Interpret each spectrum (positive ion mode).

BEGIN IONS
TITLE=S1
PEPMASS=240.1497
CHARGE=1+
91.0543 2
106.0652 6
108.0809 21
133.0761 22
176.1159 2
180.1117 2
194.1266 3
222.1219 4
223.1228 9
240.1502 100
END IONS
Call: Likely Ditolylguanidine, Cc1ccccc1N=C(N)Nc1ccccc1C (C15H17N3, [M+H]+). Class: Benzene and substituted derivatives. Eluted at 318 s.
Annotated peaks: 91.0543 C7H7+ | 106.0652 C7H8N+ | 108.0809 C7H10N+ | 133.0761 C8H9N2+ | 223.1228 C15H15N2+ loss of NH3 | 240.1502 C15H18N3+ precursor
Chance of each structure for C15H17N3 [M+H]+: 0.88 Ditolylguanidine, Cc1ccccc1N=C(N)Nc1ccccc1C | 0.12 something else

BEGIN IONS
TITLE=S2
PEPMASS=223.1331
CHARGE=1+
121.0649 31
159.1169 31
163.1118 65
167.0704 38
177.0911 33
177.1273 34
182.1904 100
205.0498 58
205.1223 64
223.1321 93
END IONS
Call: Ion formula C13H19O3+; adduct and structure open. Eluted at 283 s.
Annotated peaks: 121.0649 C8H9O+ | 159.1169 C12H15+ loss of CH2O2 + H2O | 163.1118 C11H15O+ loss of C2H4O2 | 167.0704 C9H11O3+ loss of C4H8 | 177.0911 C11H13O2+ loss of C2H6O | 177.1273 C12H17O+ loss of CH2O2 | 205.1223 C13H17O2+ loss of H2O | 223.1321 C13H19O3+ precursor

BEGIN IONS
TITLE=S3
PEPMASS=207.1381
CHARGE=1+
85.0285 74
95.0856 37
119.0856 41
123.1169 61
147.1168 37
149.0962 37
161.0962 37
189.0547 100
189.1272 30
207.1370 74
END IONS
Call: Ion formula C13H19O2+; adduct and structure open. Eluted at 255 s.
Annotated peaks: 85.0285 C4H5O2+ | 95.0856 C7H11+ | 119.0856 C9H11+ loss of C4H8O2 | 123.1169 C9H15+ loss of C4H4O2 | 147.1168 C11H15+ loss of C2H4O2 | 149.0962 C10H13O+ loss of C3H6O | 161.0962 C11H13O+ loss of C2H6O | 189.1272 C13H17O+ loss of H2O | 207.1370 C13H19O2+ precursor

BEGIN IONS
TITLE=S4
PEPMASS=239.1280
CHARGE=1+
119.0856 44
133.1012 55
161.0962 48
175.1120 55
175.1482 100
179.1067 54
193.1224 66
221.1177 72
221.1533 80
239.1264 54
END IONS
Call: Mass differences fit H2O to 221.1177, CH2O2 to 193.1224, C2H4O2 to 179.1067, CH2O2 + H2O to 175.1120. By mass alone: 119.0856 C9H11+. No formula scored well. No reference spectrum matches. Eluted at 336 s.

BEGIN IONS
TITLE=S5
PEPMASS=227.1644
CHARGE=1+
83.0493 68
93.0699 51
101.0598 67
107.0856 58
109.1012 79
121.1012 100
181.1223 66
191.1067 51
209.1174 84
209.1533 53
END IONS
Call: Mass differences fit H2O to 209.1533, C2H6O to 181.1223. By mass alone: 109.1012 C8H13+, 107.0856 C8H11+, 101.0598 C5H9O2+, 93.0699 C7H9+, 83.0493 C5H7O+. No formula scored well. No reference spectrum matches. Eluted at 378 s.

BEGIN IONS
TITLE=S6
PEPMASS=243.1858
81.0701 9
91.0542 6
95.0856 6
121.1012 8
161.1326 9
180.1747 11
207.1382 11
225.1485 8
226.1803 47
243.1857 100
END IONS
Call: By mass alone: 161.1326 C12H17+, 95.0856 C7H11+, 91.0542 C7H7+, 81.0701 C6H9+. No formula scored well. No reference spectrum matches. Eluted at 372 s.

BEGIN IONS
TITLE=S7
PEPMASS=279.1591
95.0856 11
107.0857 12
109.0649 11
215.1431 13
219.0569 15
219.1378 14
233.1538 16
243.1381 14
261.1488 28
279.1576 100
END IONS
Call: Mass differences fit H2O to 261.1488, 2 H2O to 243.1381, CH2O2 to 233.1538, C2H4O2 to 219.1378. By mass alone: 109.0649 C7H9O+, 107.0857 C8H11+, 95.0856 C7H11+. No formula scored well. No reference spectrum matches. Eluted at 386 s.

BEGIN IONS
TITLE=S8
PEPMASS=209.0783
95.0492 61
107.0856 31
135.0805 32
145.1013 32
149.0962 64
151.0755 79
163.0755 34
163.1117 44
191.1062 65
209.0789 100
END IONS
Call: Best ion formula, uncertain: C9H14NaO4+. Eluted at 241 s.
Annotated peaks: 95.0492 C6H7O+ | 107.0856 C8H11+ | 151.0755 C9H11O2+ loss of H3NaO2 | 209.0789 C9H14NaO4+ precursor

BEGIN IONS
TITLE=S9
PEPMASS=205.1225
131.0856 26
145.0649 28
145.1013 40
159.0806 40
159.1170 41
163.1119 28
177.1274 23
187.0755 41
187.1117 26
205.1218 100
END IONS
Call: Ion formula C13H17O2+; adduct and structure open. Eluted at 364 s.
Annotated peaks: 131.0856 C10H11+ loss of C3H6O2 | 145.0649 C10H9O+ loss of C3H8O | 145.1013 C11H13+ loss of C2H4O2 | 159.0806 C11H11O+ loss of C2H6O | 159.1170 C12H15+ loss of CH2O2 | 163.1119 C11H15O+ loss of C2H2O | 177.1274 C12H17O+ loss of CO | 187.1117 C13H15O+ loss of H2O | 205.1218 C13H17O2+ precursor

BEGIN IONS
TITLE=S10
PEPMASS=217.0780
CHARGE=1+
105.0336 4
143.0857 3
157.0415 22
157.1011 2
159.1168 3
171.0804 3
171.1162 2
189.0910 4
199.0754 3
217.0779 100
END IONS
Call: Best ion formula, uncertain: C13H14OP+. The call may need more than this one scan. Eluted at 367 s.

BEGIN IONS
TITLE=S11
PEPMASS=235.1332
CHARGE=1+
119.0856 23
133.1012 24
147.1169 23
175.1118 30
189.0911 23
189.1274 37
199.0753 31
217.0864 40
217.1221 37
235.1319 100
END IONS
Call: Ion formula C14H19O3+; adduct and structure open. Eluted at 360 s.
Annotated peaks: 119.0856 C9H11+ | 147.1169 C11H15+ loss of C3H4O3 | 175.1118 C12H15O+ loss of C2H4O2 | 189.0911 C12H13O2+ loss of C2H6O | 189.1274 C13H17O+ loss of CH2O2 | 217.1221 C14H17O2+ loss of H2O | 235.1319 C14H19O3+ precursor

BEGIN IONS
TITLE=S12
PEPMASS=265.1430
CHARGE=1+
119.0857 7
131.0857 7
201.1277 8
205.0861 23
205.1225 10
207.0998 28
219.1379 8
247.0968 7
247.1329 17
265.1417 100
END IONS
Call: Mass differences fit H2O to 247.1329, CH2O2 to 219.1379, C2H4O2 to 205.1225, CH2O2 + H2O to 201.1277. By mass alone: 131.0857 C10H11+, 119.0857 C9H11+. No formula scored well. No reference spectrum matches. Eluted at 309 s.

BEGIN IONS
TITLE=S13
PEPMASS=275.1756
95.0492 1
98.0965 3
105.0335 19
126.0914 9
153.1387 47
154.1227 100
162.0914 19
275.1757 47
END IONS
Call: [M+H]+ of C16H22N2O2; best candidate, uncertain: N-[3-(2-oxoazepan-1-yl)propyl]benzamide, O=C(NCCCN1CCCCCC1=O)c1ccccc1. Class: Benzene and substituted derivatives. Eluted at 380 s.
Annotated peaks: 105.0335 C7H5O+ | 126.0914 C7H12NO+ | 153.1387 C9H17N2+ | 154.1227 C9H16NO+ | 162.0914 C10H12NO+ | 275.1757 C16H23N2O2+ precursor
Chance of each structure for C16H22N2O2 [M+H]+: 0.66 N-[3-(2-oxoazepan-1-yl)propyl]benzamide, O=C(NCCCN1CCCCCC1=O)c1ccccc1 | 0.34 something else

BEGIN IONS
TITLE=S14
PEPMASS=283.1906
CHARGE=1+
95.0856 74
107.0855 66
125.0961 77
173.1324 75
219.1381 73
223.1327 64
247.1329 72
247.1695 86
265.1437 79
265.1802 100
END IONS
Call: Best ion formula, uncertain: C16H27O4+. This ion alone may not settle the call. Eluted at 395 s.
Annotated peaks: 95.0856 C7H11+ | 107.0855 C8H11+ | 125.0961 C8H13O+ | 173.1324 C13H17+ | 219.1381 C14H19O2+ loss of C2H8O2 | 223.1327 C13H19O3+ loss of C3H8O | 247.1695 C16H23O2+ loss of 2 H2O | 265.1802 C16H25O3+ loss of H2O

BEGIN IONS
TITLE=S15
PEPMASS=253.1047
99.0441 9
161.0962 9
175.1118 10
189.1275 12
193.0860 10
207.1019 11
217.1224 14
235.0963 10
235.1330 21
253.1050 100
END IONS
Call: Likely formula C11H18O5 ([M+Na]+, ion C11H18NaO5+). This scan alone may not settle the call. Eluted at 275 s.
Annotated peaks: 99.0441 C5H7O2+ | 161.0962 C11H13O+ loss of H5NaO4 | 193.0860 C11H13O3+ loss of H5NaO2 | 253.1050 C11H18NaO5+ precursor

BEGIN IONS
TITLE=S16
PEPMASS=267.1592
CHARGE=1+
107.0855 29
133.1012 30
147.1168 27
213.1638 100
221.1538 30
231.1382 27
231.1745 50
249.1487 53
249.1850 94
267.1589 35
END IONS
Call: Ion formula C15H23O4+; adduct and structure open. Eluted at 440 s.
Annotated peaks: 107.0855 C8H11+ | 147.1168 C11H15+ | 221.1538 C14H21O2+ loss of CH2O2 | 231.1382 C15H19O2+ loss of 2 H2O | 249.1487 C15H21O3+ loss of H2O | 267.1589 C15H23O4+ precursor

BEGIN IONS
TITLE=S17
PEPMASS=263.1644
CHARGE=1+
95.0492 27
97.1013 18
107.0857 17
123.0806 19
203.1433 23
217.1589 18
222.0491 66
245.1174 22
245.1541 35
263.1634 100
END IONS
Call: Ion formula C16H23O3+; adduct and structure open. Eluted at 418 s.
Annotated peaks: 95.0492 C6H7O+ | 97.1013 C7H13+ | 107.0857 C8H11+ | 203.1433 C14H19O+ loss of C2H4O2 | 217.1589 C15H21O+ loss of CH2O2 | 245.1541 C16H21O2+ loss of H2O | 263.1634 C16H23O3+ precursor

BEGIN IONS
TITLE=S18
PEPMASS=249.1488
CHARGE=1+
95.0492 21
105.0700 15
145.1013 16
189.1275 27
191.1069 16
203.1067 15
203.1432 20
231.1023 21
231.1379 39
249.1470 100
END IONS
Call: Mass differences fit H2O to 231.1379, CH2O2 to 203.1432, C2H6O to 203.1067, C2H4O2 to 189.1275. By mass alone: 145.1013 C11H13+, 105.0700 C8H9+, 95.0492 C6H7O+. No formula scored well. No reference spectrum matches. Eluted at 354 s.

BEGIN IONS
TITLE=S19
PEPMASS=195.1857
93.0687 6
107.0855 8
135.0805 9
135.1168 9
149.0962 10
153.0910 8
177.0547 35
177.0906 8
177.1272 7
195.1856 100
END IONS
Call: By mass alone: 135.1168 C10H15+, 107.0855 C8H11+. No formula scored well. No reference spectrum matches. Eluted at 332 s.

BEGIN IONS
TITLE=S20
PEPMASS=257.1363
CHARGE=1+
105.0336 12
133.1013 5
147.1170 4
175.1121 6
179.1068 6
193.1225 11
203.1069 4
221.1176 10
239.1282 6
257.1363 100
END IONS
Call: Best ion formula, uncertain: C11H22NaO5+. This ion alone may not settle the call. Eluted at 300 s.
Annotated peaks: 105.0336 C7H5O+ | 179.1068 C11H15O2+ loss of H7NaO3 | 257.1363 C11H22NaO5+ precursor

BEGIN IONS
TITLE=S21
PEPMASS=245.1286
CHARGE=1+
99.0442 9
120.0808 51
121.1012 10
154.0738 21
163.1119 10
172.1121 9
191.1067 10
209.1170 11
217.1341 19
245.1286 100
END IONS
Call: Best ion formula, uncertain: C14H17N2O2+. Eluted at 266 s.
Annotated peaks: 99.0442 C5H7O2+ | 120.0808 C8H10N+ | 154.0738 C7H10N2O2+• | 163.1119 C11H15O+ loss of C3H2N2O | 172.1121 C12H14N+ loss of C2H3NO2 | 191.1067 C12H15O2+ loss of C2H2N2 | 217.1341 C13H17N2O+ loss of CO | 245.1286 C14H17N2O2+ precursor
Chance of each structure for C14H16N2O2 [M+H]+: 0.25 cyclo(L-Phe-D-Pro), O=C1NC(Cc2ccccc2)C(=O)N2CCCC12 | 0.75 something else

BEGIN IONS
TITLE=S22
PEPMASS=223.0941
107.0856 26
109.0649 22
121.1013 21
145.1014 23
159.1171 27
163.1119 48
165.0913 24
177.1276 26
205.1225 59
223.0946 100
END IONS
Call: Likely formula C10H16O4 ([M+Na]+, ion C10H16NaO4+). Eluted at 313 s.
Annotated peaks: 107.0856 C8H11+ | 109.0649 C7H9O+ | 165.0913 C10H13O2+ loss of H3NaO2 | 223.0946 C10H16NaO4+ precursor

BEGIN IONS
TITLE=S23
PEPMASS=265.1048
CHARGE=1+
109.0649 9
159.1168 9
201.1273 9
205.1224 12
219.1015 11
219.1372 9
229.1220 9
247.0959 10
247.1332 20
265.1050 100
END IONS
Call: Ion formula C12H18NaO5+; adduct and structure open. This ion alone may not settle the call. Eluted at 267 s.
Annotated peaks: 109.0649 C7H9O+ | 265.1050 C12H18NaO5+ precursor

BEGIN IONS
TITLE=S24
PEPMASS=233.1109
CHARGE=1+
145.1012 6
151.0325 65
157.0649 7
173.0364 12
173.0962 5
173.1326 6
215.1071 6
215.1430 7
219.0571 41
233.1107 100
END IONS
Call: Tentatively N-Cyclohexyl-1,3-benzothiazol-2-amine, c1ccc2sc(NC3CCCCC3)nc2c1 or a related isomer (C13H16N2S, [M+H]+). Eluted at 430 s.

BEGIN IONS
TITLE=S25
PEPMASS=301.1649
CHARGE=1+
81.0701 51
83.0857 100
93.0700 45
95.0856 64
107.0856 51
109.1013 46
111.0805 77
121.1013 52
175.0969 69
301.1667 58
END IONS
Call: Candidate ion formulas, none certain: C15H25O6+ (score 0.85, explains 96%). If right, neutral C15H24O6, [M+H]+. Under C15H25O6+: assigned ions: 175.0969 C8H15O4+, 111.0805 C7H11O+, 109.1013 C8H13+, 107.0856 C8H11+, 95.0856 C7H11+, 93.0700 C7H9+, 83.0857 C6H11+, 81.0701 C6H9+. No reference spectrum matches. Eluted at 424 s.

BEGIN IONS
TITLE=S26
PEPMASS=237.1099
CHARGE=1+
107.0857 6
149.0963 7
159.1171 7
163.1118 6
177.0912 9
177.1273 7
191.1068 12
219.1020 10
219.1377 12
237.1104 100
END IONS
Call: Best ion formula, uncertain: C11H18NaO4+. Eluted at 298 s.
Annotated peaks: 107.0857 C8H11+ | 149.0963 C10H13O+ loss of CH5NaO3 | 163.1118 C11H15O+ loss of H3NaO3 | 177.0912 C11H13O2+ loss of H5NaO2 | 237.1104 C11H18NaO4+ precursor

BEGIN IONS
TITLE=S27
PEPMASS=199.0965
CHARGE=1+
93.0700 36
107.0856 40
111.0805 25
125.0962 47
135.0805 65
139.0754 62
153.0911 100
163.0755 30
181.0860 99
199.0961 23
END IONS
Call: Likely formula C10H14O4 ([M+H]+, ion C10H15O4+). Eluted at 256 s.
Annotated peaks: 93.0700 C7H9+ | 107.0856 C8H11+ loss of C2H4O4 | 111.0805 C7H11O+ loss of C3H4O3 | 125.0962 C8H13O+ loss of C2H2O3 | 139.0754 C8H11O2+ loss of C2H4O2 | 153.0911 C9H13O2+ loss of CH2O2 | 163.0755 C10H11O2+ loss of 2 H2O | 181.0860 C10H13O3+ loss of H2O | 199.0961 C10H15O4+ precursor

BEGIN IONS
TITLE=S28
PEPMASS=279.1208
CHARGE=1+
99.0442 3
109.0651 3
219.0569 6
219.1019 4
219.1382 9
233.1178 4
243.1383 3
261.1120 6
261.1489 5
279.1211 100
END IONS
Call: Ion formula C13H20NaO5+; adduct and structure open. This ion alone may not settle the call. Eluted at 295 s.
Annotated peaks: 99.0442 C5H7O2+ | 109.0651 C7H9O+ | 219.1019 C13H15O3+ loss of H5NaO2 | 279.1211 C13H20NaO5+ precursor

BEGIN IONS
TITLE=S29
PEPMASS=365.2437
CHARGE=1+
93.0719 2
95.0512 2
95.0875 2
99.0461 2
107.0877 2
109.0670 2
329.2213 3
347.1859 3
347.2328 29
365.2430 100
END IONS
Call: Mass differences fit H2O to 347.2328. Candidate ion formulas, none certain: C20H33N2O4+ (score 0.83, explains 22%). If right, neutral C20H32N2O4, [M+H]+. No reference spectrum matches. Eluted at 340 s.

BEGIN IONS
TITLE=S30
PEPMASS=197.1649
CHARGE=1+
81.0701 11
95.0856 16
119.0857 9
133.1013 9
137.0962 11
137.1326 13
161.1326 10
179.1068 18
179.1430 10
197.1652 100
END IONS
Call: Best ion formula, uncertain: C11H21N2O+. Eluted at 413 s.
Annotated peaks: 81.0701 C6H9+ | 95.0856 C7H11+ | 119.0857 C9H11+ loss of C2H10N2O | 137.0962 C9H13O+ loss of C2H8N2 | 137.1326 C10H17+ loss of CH4N2O | 197.1652 C11H21N2O+ precursor

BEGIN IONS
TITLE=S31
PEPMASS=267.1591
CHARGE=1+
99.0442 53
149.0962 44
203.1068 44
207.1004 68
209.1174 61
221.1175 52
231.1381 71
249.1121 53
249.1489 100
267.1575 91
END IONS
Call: Likely formula C15H22O4 ([M+H]+, ion C15H23O4+). Eluted at 316 s.
Annotated peaks: 99.0442 C5H7O2+ | 149.0962 C10H13O+ | 203.1068 C13H15O2+ loss of C2H8O2 | 209.1174 C12H17O3+ loss of C3H6O | 221.1175 C13H17O3+ loss of C2H6O | 231.1381 C15H19O2+ loss of 2 H2O | 249.1489 C15H21O3+ loss of H2O | 267.1575 C15H23O4+ precursor
Chance of each structure for C15H22O4 [M+H]+: 0.10 CC1=COC2OC3(C)CCC4C(C)CCC1C24OO3 | 0.03 Deoxyartemisinin, CC1CCC2C(C)C(=O)OC3OC4(C)CCC1C32O4 | 0.87 something else

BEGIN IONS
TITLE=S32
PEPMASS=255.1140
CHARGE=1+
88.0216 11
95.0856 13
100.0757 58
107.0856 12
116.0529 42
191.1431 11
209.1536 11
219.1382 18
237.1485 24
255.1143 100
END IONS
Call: Mass differences fit HCl to 219.1382. By mass alone: 107.0856 C8H11+, 100.0757 C5H10NO+, 95.0856 C7H11+. No formula scored well. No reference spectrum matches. Eluted at 436 s.

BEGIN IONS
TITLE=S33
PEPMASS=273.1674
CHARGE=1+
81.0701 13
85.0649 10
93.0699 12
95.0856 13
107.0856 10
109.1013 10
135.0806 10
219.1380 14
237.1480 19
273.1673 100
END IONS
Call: Likely formula C12H26O5 ([M+Na]+, ion C12H26NaO5+). This ion alone may not settle the call. Eluted at 341 s.
Annotated peaks: 81.0701 C6H9+ | 85.0649 C5H9O+ | 93.0699 C7H9+ | 95.0856 C7H11+ | 107.0856 C8H11+ | 109.1013 C8H13+ | 273.1673 C12H26NaO5+ precursor

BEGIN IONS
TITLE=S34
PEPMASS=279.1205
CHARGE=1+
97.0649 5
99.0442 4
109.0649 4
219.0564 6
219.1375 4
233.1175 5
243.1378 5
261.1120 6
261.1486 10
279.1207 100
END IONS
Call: Ion formula C13H20NaO5+; adduct and structure open. This ion alone may not settle the call. Eluted at 330 s.
Annotated peaks: 97.0649 C6H9O+ | 99.0442 C5H7O2+ | 109.0649 C7H9O+ | 279.1207 C13H20NaO5+ precursor

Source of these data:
Source given for the study: environmental samples
Instrument: Q Exactive
Study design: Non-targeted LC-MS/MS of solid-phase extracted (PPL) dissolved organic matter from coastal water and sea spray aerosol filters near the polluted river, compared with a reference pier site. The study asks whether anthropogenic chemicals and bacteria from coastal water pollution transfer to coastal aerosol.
Material: aerosol filter extract
Title: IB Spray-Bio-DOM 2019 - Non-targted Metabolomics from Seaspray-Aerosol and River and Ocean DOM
